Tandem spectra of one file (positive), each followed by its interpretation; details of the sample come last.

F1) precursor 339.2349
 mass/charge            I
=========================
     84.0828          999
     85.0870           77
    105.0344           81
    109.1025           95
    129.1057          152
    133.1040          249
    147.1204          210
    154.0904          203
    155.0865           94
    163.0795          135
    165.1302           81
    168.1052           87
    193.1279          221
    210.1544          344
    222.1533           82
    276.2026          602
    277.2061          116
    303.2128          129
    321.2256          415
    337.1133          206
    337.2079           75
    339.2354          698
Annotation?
Losses from the precursor: 2 H2O to 303.2128. By mass alone: 109.1025 C8H13+. RT = 4.4 min

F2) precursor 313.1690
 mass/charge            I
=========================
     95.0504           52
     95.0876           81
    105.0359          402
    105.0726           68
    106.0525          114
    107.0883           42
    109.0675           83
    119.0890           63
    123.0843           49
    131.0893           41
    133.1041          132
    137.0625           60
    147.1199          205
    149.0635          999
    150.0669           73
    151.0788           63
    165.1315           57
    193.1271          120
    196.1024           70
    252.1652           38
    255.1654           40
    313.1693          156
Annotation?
Losses from the precursor: C6H12O6 to 133.1041. By mass alone: 95.0504 C6H7O+. RT = 4.5 min

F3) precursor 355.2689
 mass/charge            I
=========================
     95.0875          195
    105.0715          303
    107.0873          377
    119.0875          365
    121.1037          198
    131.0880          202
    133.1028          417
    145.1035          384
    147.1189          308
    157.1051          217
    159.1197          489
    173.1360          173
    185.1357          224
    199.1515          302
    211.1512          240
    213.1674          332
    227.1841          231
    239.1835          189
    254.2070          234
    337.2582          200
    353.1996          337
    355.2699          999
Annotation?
Losses from the precursor: H2O to 337.2582. RT = 5.3 min

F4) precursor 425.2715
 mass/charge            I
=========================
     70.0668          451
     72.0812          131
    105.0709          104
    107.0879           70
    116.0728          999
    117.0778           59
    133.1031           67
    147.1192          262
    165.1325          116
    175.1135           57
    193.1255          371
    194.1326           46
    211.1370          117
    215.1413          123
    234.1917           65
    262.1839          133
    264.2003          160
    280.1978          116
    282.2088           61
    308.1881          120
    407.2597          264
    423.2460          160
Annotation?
Losses from the precursor: H2O to 407.2597. By mass alone: 105.0709 C8H9+, 72.0812 C4H10N+. RT = 5.4 min

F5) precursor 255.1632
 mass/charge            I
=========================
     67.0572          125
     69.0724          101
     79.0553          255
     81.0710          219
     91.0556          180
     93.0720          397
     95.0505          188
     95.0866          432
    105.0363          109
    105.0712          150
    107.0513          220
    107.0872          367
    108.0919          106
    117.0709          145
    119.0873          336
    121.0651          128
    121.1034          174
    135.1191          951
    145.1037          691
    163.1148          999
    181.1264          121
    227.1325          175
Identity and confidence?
Losses from the precursor: C2H4 to 227.1325. By mass alone: 105.0712 C8H9+, 95.0866 C7H11+, 81.0710 C6H9+, 79.0553 C6H7+. RT = 5.5 min

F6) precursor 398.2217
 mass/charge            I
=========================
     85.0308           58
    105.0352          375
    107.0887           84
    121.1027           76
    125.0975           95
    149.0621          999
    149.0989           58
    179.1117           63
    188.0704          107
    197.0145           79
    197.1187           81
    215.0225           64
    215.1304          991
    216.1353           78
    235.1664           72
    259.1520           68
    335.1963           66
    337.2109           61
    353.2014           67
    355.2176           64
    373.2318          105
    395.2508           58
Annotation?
Tentative composition C20H32NO7+. A better scan would help confirm this. Much of the strong signal is not assigned to this ion. RT = 5.6 min

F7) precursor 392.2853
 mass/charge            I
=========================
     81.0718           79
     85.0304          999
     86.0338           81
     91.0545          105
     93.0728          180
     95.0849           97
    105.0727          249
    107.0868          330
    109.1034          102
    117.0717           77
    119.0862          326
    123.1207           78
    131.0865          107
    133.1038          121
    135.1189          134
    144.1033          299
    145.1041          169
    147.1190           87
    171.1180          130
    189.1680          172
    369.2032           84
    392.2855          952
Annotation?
By mass alone: 171.1180 C13H15+, 144.1033 C7H14NO2+, 131.0865 C10H11+, 119.0862 C9H11+, 107.0868 C8H11+, 91.0545 C7H7+. RT = 5.7 min

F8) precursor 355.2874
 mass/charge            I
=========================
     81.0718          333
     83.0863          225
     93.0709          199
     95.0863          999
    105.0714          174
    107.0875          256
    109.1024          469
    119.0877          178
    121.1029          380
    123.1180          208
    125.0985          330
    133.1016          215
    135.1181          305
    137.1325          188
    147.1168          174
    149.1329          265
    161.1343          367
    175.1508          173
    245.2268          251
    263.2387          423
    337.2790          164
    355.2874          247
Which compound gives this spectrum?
C21H39O4+; most likely C21H38O4 as [M+H]+. No structure assigned. Confidence 0.92. RT = 6.4 min.
Peaks:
- 355.2874 C21H39O4+ precursor
- 263.2387 C18H31O+ (loss of C3H8O3)
- 245.2268 C18H29+
- 161.1343 C12H17+
- 149.1329 C11H17+
- 147.1168 C11H15+
- 137.1325 C10H17+
- 135.1181 C10H15+
- 133.1016 C10H13+
- 123.1180 C9H15+
- 121.1029 C9H13+
- 109.1024 C8H13+
- 105.0714 C8H9+
- 95.0863 C7H11+
- 93.0709 C7H9+
- 83.0863 C6H11+

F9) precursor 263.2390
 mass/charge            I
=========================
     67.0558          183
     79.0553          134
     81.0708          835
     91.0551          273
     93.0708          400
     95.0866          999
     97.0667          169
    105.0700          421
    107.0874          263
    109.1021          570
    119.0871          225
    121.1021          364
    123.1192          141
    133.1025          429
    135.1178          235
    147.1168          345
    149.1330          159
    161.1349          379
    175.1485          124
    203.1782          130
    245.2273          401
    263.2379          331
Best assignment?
Composition C18H31O+; not identified further. Class: Fatty Acyls. Confidence 1.00. RT = 6.8 min.
Peaks:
- 263.2379 C18H31O+ precursor
- 245.2273 C18H29+ (loss of H2O)
- 175.1485 C13H19+ (loss of C5H12O)
- 149.1330 C11H17+
- 147.1168 C11H15+
- 135.1178 C10H15+
- 133.1025 C10H13+
- 121.1021 C9H13+
- 119.0871 C9H11+
- 109.1021 C8H13+
- 105.0700 C8H9+
- 95.0866 C7H11+
- 93.0708 C7H9+
- 91.0551 C7H7+
- 81.0708 C6H9+
- 79.0553 C6H7+

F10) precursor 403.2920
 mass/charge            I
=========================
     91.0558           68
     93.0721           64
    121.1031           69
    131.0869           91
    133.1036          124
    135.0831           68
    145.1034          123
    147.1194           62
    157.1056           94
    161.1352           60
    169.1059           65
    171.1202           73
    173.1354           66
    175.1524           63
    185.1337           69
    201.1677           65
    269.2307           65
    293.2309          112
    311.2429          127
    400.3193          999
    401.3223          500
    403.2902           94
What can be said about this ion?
By mass alone: 131.0869 C10H11+. RT = 7.6 min

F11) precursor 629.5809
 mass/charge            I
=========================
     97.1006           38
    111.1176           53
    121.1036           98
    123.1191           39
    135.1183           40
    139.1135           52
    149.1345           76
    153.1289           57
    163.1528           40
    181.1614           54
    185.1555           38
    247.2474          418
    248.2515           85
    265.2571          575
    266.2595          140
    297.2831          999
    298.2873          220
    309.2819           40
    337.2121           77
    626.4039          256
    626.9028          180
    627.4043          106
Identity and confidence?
By mass alone: 153.1289 C10H17O+, 111.1176 C8H15+. RT = 8.2 min

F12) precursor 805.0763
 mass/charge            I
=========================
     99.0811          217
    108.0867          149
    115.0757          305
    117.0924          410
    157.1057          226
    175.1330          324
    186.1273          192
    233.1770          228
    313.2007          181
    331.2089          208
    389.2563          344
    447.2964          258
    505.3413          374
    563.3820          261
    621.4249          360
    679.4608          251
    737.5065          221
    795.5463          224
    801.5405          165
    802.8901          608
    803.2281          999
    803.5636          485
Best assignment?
By mass alone: 117.0924 C6H13O2+, 99.0811 C6H11O+. RT = 9.9 min

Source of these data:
Sample origin: Homo sapiens
Instrument: maXis
Preparation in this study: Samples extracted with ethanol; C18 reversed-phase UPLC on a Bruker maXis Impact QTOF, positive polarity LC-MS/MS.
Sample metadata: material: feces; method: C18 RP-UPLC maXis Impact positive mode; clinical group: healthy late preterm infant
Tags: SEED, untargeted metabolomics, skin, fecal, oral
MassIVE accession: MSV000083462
